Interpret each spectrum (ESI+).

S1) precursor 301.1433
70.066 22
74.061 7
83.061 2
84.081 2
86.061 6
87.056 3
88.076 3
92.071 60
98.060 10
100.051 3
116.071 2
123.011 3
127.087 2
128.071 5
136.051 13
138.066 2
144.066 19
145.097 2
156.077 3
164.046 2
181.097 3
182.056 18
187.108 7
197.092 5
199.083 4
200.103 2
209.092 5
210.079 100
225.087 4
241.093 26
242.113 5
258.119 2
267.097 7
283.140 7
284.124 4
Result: Mass differences fit C3H9NO2 to 210.079. Low-mass fragments fit 98.060 C5H8NO+, 92.071 C3H10NO2+, 86.061 C4H8NO+. No confident formula. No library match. RT 1.4 min.

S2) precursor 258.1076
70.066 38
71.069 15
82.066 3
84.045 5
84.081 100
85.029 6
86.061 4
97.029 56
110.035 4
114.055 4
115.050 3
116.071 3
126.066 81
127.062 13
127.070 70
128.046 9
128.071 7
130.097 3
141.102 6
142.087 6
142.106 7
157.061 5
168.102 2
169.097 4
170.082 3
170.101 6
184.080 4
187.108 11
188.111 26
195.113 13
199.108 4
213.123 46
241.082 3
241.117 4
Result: Mass differences fit C5H8O4 to 126.066. Low-mass fragments fit 142.087 C7H12NO2+, 141.102 C7H13N2O+, 126.066 C5H8N3O+, 97.029 C5H5O2+, 85.029 C4H5O2+, 84.081 C5H10N+. Commonly read as 84.081 (lysine or pipecolate immonium), though other structures fit. No confident formula. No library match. RT 1.5 min.

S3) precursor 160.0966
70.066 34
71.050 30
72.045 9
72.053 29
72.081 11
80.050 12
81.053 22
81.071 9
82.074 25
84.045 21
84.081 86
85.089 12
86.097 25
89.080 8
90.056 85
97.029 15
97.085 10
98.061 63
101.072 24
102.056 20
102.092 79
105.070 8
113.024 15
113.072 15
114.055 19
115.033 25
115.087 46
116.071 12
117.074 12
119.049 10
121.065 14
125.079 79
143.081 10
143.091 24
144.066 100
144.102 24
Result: C7H14NO3+; most likely C7H13NO3 as [M+H]+. No structure assigned. (p = 0.87). RT 1.5 min.
Assigned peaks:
144.066 C6H10NO3+ (loss of CH4)
116.071 C5H10NO2+ (loss of C2H4O)
114.055 C5H8NO2+ (loss of C2H6O)
102.092 C5H12NO+ (loss of C2H2O2)
102.056 C4H8NO2+ (loss of C3H6O)
98.061 C5H8NO+ (loss of C2H6O2)
97.029 C5H5O2+ (loss of C2H9NO)
90.056 C3H8NO2+ (loss of C4H6O)
86.097 C5H12N+ (loss of C2H2O3)
84.081 C5H10N+ (loss of C2H4O3)
84.045 C4H6NO+ (loss of C3H8O2)
81.071 C6H9+ (loss of CH5NO3)
80.050 C5H6N+ (loss of C2H8O3)
72.081 C4H10N+ (loss of C3H4O3)
72.045 C3H6NO+ (loss of C4H8O2)
71.050 C4H7O+ (loss of C3H7NO2)
70.066 C4H8N+ (loss of C3H6O3)

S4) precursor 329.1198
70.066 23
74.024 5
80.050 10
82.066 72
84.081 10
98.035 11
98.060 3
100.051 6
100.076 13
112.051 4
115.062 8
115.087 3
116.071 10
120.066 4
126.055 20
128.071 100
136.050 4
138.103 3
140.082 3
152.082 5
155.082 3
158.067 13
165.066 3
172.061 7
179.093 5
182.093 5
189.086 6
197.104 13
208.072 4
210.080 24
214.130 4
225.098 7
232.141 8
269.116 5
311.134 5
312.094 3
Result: Low-mass fragments fit 128.071 C6H10NO2+, 126.055 C6H8NO2+, 116.071 C5H10NO2+, 100.076 C5H10NO+, 100.051 C3H6N3O+, 98.035 C3H4N3O+, 84.081 C5H10N+, 82.066 C5H8N+, 80.050 C5H6N+. Formula candidates: C11H25N2O5S2+, score 0.22. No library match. RT 1.6 min.

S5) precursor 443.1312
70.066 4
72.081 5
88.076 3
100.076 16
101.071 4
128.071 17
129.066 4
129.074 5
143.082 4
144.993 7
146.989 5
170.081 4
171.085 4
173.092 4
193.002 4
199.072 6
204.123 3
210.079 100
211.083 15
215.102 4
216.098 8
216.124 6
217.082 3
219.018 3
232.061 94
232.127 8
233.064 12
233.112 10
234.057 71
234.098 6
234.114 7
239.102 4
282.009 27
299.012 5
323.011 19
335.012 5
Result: Low-mass fragments fit 128.071 C6H10NO2+, 100.076 C5H10NO+. No confident formula. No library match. RT 1.6 min.

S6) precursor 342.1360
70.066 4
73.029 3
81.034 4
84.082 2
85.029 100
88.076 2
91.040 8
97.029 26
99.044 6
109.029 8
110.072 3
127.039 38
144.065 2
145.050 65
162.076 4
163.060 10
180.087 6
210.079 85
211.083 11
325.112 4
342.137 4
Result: Formula candidates: C16H24NO5S+, score 0.54. If C16H24NO5S+: assigned ions: 210.079 C7H16NO4S+, 180.087 C6H14NO5+, 163.060 C6H11O5+, 145.050 C6H9O4+, 127.039 C6H7O3+, 109.029 C6H5O2+, 99.044 C5H7O2+, 97.029 C5H5O2+, 91.040 C3H7O3+, 85.029 C4H5O2+, 81.034 C5H5O+, 70.066 C4H8N+. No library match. RT 1.6 min.

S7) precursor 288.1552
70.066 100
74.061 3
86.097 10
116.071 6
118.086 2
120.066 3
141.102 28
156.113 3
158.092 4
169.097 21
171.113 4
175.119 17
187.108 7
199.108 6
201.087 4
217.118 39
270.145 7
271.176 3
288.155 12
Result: [M+H]+ of C12H21N3O5; a weak lead is Ala-Pro-Thr, CC(N)C(=O)N1CCCC1C(=O)NC(C(=O)O)C(C)O or something close to it. (p = 0.50). RT 1.6 min.
Assigned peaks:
288.155 precursor
270.145 C12H20N3O4+ (loss of H2O)
217.118 C9H17N2O4+ (loss of C3H5NO)
201.087 C8H13N2O4+ (loss of C4H9NO)
199.108 C9H15N2O3+ (loss of C3H7NO2)
187.108 C8H15N2O3+
171.113 C8H15N2O2+
169.097 C8H13N2O2+
141.102 C7H13N2O+
116.071 C5H10NO2+
86.097 C5H12N+
70.066 C4H8N+
Possible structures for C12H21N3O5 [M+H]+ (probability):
Ala-Pro-Thr, CC(N)C(=O)N1CCCC1C(=O)NC(C(=O)O)C(C)O 35%
other 65%

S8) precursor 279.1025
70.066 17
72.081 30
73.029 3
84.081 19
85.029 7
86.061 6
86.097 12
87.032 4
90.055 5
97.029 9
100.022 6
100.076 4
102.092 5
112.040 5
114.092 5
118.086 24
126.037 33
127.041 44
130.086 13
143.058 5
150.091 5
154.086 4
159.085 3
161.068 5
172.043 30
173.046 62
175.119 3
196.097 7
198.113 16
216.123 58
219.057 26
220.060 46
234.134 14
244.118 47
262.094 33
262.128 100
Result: Low-mass fragments fit 130.086 C6H12NO2+, 118.086 C5H12NO2+, 114.092 C6H12NO+, 112.040 C5H6NO2+, 102.092 C5H12NO+, 97.029 C5H5O2+, 86.097 C5H12N+, 86.061 C4H8NO+, 85.029 C4H5O2+, 84.081 C5H10N+. Commonly read as 84.081 (lysine or pipecolate immonium), though other structures fit. No confident formula. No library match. RT 1.7 min.

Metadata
Organism: Streptomyces clavuligerus
MS platform: Q Exactive
Study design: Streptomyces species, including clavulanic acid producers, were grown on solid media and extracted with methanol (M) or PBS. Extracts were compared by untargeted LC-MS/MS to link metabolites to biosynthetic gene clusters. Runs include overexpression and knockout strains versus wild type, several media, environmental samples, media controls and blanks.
Sample metadata: extract: methanol; genotype: nocE overexpression
Project: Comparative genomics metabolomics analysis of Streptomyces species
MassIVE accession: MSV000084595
